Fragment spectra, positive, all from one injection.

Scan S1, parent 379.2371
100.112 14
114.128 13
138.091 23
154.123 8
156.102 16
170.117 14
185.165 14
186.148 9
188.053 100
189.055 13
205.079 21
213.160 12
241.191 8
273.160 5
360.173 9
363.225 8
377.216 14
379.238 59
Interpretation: Small ions: 154.123 C9H16NO+, 114.128 C7H16N+, 100.112 C6H14N+. Eluted at 175 s.

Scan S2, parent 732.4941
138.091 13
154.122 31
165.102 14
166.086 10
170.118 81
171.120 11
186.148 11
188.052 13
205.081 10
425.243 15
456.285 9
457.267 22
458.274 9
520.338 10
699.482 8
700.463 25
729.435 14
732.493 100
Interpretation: Best ion formula, uncertain: C39H66N5O8+. Eluted at 175 s.
Peak formulas, by exact mass: m/z 138.091 C8H12NO+; m/z 154.122 C9H16NO+; m/z 165.102 C9H13N2O+; m/z 166.086 C9H12NO2+; m/z 170.118 C9H16NO2+; m/z 205.081 C7H13N2O5+; m/z 425.243 C25H33N2O4+; m/z 456.285 C26H38N3O4+; m/z 520.338 C28H46N3O6+; m/z 700.463 C38H62N5O7+ loss of CH4O; m/z 732.493 C39H66N5O8+ precursor

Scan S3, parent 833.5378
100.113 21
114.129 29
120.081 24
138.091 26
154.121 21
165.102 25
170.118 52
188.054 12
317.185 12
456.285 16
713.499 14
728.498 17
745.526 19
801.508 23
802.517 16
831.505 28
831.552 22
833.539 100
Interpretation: Losses from the precursor: CH4O to 801.508. Small ions: 170.118 C9H16NO2+, 120.081 C8H10N+, 100.113 C6H14N+. Possible markers: 120.081 (phenylalanine immonium). Eluted at 175 s.

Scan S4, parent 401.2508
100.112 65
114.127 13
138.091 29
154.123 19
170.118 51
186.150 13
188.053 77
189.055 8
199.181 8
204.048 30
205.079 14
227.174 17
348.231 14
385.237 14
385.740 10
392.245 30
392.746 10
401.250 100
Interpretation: Small ions: 114.127 C7H16N+, 100.112 C6H14N+. Eluted at 176 s.

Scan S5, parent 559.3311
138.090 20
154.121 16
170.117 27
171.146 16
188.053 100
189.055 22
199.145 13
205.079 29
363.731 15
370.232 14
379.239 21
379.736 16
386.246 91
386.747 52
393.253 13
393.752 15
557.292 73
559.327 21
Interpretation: Ion C30H47N4O4S+, likely [M+H]+ of C30H46N4O4S; structure open. This scan alone may not settle the call. Eluted at 178 s.
Peak formulas, by exact mass: m/z 138.090 C6H10N4+•; m/z 170.117 C9H16NO2+; m/z 188.053 C11H10NS+; m/z 199.145 C10H19N2O2+; m/z 205.079 C11H13N2S+; m/z 370.232 C22H32N3S+; m/z 559.327 C30H47N4O4S+ precursor

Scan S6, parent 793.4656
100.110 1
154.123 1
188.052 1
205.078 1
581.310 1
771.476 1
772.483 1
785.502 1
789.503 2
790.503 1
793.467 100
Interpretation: Best ion formula, uncertain: C41H66N6NaO6S+. This scan alone may not settle the call. Eluted at 179 s.

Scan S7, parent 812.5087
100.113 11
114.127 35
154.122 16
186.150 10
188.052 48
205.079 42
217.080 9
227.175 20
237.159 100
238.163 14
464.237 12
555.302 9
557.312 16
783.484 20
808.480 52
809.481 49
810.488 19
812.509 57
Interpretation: Ion C43H70N7O6S+, likely [M+H]+ of C43H69N7O6S; structure open. Class: Peptidomimetics. Eluted at 188 s.
Peak formulas, by exact mass: m/z 100.113 C6H14N+; m/z 114.127 C7H16N+; m/z 154.122 C9H16NO+; m/z 186.150 C10H20NO2+; m/z 205.079 C11H13N2S+; m/z 217.080 C12H13N2S+; m/z 227.175 C12H23N2O2+; m/z 237.159 C13H21N2O2+; m/z 464.237 C27H34N3O2S+; m/z 555.302 C30H43N4O4S+; m/z 783.484 C42H67N6O6S+ loss of CH3N; m/z 812.509 C43H70N7O6S+ precursor
Structure candidates for C43H66N6O6S [M+NH4]+, most likely first: CCC(C)C(C(CC(=O)N1CCCC1C(OC)C(C)C(=O)NC(Cc1ccccc1)c1nccs1)OC)N(C)C(=O)C(NC(=O)C1C2CCC(C2)N1C)C(C)C 0.16; not listed 0.84

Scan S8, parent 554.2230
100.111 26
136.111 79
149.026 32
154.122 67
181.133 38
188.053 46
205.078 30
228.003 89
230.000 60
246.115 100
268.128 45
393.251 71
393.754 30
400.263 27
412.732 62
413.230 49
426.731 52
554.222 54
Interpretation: Small ions: 100.111 C6H14N+. Eluted at 188 s.

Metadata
Organism: Cyanobacteria
MS platform: maXis
Project: Cyanobacteria Plate 32 33 34
